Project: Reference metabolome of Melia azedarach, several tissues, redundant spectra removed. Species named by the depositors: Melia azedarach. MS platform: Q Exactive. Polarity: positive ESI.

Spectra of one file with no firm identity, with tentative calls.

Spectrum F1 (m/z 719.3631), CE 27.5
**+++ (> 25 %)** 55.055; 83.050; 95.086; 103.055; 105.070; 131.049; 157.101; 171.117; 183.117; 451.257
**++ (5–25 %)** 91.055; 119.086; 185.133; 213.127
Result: Small ions: 171.117 C13H15+, 157.101 C12H13+, 119.086 C9H11+, 105.070 C8H9+, 103.055 C8H7+, 95.086 C7H11+, 91.055 C7H7+, 83.050 C5H7O+. Formula: undetermined. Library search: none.

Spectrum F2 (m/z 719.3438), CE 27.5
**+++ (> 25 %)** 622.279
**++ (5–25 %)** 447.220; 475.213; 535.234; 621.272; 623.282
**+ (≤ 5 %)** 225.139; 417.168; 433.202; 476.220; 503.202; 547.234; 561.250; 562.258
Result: Formula: undetermined. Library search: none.

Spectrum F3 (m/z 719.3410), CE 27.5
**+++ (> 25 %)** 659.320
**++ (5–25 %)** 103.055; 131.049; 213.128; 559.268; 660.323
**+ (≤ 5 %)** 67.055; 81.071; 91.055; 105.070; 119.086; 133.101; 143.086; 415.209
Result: Small ions: 103.055 C8H7+. Ranked ion formulas (unconfirmed): C39H52NaO11+ (score 0.33, explains 92%). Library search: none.
